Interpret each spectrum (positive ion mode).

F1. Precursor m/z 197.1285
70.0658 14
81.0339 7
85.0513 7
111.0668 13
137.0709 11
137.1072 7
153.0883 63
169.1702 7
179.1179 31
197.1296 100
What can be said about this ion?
Best ion formula, uncertain: C10H17N2O2+. Retention 0.6 min.

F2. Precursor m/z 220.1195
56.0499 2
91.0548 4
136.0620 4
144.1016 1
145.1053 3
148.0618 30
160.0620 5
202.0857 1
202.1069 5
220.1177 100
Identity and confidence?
Candidate ion formulas, none certain: C10H14N5O+, score 0.95. If C10H14N5O+: assigned ions: 160.0620 C7H6N5+, 148.0618 C6H6N5+, 136.0620 C5H6N5+, 91.0548 C7H7+, 56.0499 C3H6N+. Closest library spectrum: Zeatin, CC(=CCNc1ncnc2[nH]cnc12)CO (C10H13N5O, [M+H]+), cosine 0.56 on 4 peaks; too weak to name it. Retention 0.6 min.

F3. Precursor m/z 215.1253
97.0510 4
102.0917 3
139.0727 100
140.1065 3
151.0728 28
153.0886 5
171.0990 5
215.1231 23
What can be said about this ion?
[M+H]+ of C7H14N6O2; a weak lead is 2-N,4-N-bis(methoxymethyl)-1,3,5-triazine-2,4,6-triamine, COCNc1nc(N)nc(NCOC)n1 or something close to it. (p = 0.50). Retention 0.7 min.
Candidates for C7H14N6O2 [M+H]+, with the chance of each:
- 2-N,2-N-bis(methoxymethyl)-1,3,5-triazine-2,4,6-triamine, COCN(COC)c1nc(N)nc(N)n1 30%
- 2-N,4-N-bis(methoxymethyl)-1,3,5-triazine-2,4,6-triamine, COCNc1nc(N)nc(NCOC)n1 30%
- not listed 40%

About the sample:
Source given for the study: environmental samples
Instrument: Q Exactive HF
Preparation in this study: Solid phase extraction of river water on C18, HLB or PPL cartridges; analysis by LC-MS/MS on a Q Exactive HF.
Extract: C18 solid phase extraction
Material: river water dissolved organic matter
Data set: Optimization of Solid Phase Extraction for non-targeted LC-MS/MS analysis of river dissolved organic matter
